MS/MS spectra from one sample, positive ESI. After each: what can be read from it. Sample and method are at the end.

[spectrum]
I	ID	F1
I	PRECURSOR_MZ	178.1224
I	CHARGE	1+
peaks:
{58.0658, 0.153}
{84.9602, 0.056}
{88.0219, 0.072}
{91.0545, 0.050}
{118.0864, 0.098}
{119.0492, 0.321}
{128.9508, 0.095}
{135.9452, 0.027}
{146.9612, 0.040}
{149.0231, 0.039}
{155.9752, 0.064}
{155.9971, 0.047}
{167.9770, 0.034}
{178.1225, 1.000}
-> Likely trimethyl(phenacyl)azanium, C[N+](C)(C)CC(=O)c1ccccc1 (C11H16NO, [M]+). Retention time: 4.3 min.

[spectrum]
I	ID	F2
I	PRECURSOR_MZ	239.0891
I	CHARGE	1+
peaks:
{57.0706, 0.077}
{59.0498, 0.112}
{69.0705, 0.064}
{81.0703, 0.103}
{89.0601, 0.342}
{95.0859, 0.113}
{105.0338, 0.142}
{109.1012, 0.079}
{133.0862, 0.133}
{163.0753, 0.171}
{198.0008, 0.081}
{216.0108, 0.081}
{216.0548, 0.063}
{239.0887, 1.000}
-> Ion formula probably C10H16NaO5+. The call may need more than this one scan. Retention time: 4.2 min.
Annotated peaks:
239.0887 = C10H16NaO5+ (precursor)
163.0753 = C10H11O2+
133.0862 = C6H13O3+
109.1012 = C8H13+
105.0338 = C7H5O+
95.0859 = C7H11+
89.0601 = C4H9O2+
81.0703 = C6H9+
69.0705 = C5H9+
59.0498 = C3H7O+
57.0706 = C4H9+

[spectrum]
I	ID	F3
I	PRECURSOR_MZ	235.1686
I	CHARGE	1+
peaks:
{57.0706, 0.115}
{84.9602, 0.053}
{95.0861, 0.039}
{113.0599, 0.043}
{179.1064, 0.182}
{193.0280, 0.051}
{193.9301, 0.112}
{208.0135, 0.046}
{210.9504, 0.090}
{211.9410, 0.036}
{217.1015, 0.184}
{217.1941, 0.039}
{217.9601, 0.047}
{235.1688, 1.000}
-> Ion C15H23O2+, likely [M+H]+ of C15H22O2; structure open. Retention time: 4.3 min.

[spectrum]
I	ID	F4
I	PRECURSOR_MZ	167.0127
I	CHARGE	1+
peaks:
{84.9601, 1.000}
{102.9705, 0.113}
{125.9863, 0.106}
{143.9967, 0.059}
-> Likely calcium adduct ion: CaC5H7N2O2+. Retention time: 4.3 min.

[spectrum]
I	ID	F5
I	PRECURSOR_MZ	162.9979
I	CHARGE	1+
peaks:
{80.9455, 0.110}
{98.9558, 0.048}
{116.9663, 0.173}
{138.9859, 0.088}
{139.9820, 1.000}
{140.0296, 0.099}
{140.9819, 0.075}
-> Likely inorganic or metal-containing ion. Retention time: 4.2 min.

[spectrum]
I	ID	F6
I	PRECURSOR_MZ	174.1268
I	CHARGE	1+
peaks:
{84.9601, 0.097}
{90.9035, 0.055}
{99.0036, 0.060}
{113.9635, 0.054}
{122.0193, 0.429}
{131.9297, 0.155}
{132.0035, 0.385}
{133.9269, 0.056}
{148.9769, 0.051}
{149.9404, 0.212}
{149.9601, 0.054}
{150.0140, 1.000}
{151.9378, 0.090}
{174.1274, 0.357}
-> Ion formula probably C12H16N+. The call may need more than this one scan. Some main peaks are unassigned, so the spectrum may be mixed. Retention time: 4.2 min.

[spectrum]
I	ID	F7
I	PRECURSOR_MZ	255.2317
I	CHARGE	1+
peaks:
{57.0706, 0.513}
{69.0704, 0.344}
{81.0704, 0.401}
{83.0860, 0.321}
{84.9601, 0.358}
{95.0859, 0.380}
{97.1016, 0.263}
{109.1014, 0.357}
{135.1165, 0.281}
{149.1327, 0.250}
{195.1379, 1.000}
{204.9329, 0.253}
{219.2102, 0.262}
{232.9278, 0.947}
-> Ion formula C16H31O2+; adduct and structure open. Retention time: 4.2 min.
Annotated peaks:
219.2102 = C16H27+
135.1165 = C10H15+
109.1014 = C8H13+
97.1016 = C7H13+
95.0859 = C7H11+
83.0860 = C6H11+
81.0704 = C6H9+
69.0704 = C5H9+
57.0706 = C4H9+

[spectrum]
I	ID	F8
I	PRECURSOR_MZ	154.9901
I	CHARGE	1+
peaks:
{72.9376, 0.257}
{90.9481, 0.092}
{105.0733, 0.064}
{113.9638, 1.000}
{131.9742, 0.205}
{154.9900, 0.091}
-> Likely inorganic or metal-containing ion. Retention time: 4.3 min.

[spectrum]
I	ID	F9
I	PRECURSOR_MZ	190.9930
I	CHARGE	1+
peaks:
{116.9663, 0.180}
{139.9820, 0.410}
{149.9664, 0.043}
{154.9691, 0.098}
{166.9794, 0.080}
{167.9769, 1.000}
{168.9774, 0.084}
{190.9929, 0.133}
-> Likely inorganic or metal-containing ion. Retention time: 4.3 min.

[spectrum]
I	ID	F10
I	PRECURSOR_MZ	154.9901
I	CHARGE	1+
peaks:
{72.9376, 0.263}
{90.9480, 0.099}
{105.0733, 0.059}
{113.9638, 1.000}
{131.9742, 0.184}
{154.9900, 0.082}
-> Likely inorganic or metal-containing ion. Retention time: 4.2 min.

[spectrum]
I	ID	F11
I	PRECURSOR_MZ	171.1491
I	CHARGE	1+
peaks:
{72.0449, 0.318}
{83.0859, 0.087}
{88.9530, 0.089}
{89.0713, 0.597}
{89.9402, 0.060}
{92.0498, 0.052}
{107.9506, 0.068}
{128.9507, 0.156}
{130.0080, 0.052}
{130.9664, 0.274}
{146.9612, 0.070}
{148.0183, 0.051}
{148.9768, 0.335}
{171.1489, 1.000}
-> [M+H]+ of C9H18N2O; best candidate, uncertain: 3-Cyclohexyl-1,1-dimethylurea, CN(C)C(=O)NC1CCCCC1. Retention time: 4.3 min.

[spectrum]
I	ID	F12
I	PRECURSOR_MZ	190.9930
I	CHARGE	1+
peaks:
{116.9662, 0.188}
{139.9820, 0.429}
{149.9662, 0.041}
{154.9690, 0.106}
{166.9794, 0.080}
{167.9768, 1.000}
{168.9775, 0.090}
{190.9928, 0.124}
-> Likely inorganic or metal-containing ion. Retention time: 4.2 min.

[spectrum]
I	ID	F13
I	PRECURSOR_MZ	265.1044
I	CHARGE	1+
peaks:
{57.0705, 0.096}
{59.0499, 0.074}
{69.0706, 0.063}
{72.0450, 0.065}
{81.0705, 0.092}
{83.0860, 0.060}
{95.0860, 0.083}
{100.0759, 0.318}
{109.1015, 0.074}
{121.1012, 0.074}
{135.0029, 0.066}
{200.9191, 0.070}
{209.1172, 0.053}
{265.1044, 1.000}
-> Low-mass fragments fit 121.1012 C9H13+, 109.1015 C8H13+, 95.0860 C7H11+, 83.0860 C6H11+, 81.0705 C6H9+, 72.0450 C3H6NO+, 69.0706 C5H9+, 59.0499 C3H7O+, 57.0705 C4H9+. No formula scored well. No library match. Retention time: 4.2 min.

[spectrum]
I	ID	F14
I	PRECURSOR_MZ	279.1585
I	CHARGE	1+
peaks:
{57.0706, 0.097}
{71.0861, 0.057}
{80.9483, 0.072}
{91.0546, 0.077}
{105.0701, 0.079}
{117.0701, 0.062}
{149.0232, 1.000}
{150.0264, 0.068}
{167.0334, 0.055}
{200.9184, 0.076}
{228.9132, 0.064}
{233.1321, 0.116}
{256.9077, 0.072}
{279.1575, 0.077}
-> Ion C16H23O4+, likely [M+H]+ of C16H22O4; structure open. Likely class: Benzene and substituted derivatives. Retention time: 4.2 min.
Chance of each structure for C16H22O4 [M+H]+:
Octyl hydrogen phthalate, CCCCCCCCOC(=O)c1ccccc1C(=O)O (25%)
MEHP, CCCCC(CC)COC(=O)c1ccccc1C(=O)O (7%)
Diisobutyl phthalate, CC(C)COC(=O)c1ccccc1C(=O)OCC(C)C (7%)
not listed (61%)
Annotated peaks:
279.1575 = C16H23O4+ (precursor)
167.0334 = C8H7O4+
149.0232 = C8H5O3+
117.0701 = C9H9+
105.0701 = C8H9+
91.0546 = C7H7+
71.0861 = C5H11+
57.0706 = C4H9+

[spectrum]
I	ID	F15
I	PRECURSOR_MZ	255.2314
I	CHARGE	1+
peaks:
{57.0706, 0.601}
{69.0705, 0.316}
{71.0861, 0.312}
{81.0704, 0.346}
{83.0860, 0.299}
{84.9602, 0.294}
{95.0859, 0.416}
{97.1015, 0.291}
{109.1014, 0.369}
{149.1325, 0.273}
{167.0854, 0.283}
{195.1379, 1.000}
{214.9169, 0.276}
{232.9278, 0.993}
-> Ion formula C16H31O2+; adduct and structure open. This scan alone may not settle the call. Retention time: 4.3 min.
Annotated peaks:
109.1014 = C8H13+
97.1015 = C7H13+
95.0859 = C7H11+
83.0860 = C6H11+
81.0704 = C6H9+
71.0861 = C5H11+
69.0705 = C5H9+
57.0706 = C4H9+

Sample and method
Mass spectrometer: Q Exactive
Run type: blank
Method: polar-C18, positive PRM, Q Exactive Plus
Project: Massive UTEP BB Pos PRM 04192019
Accession: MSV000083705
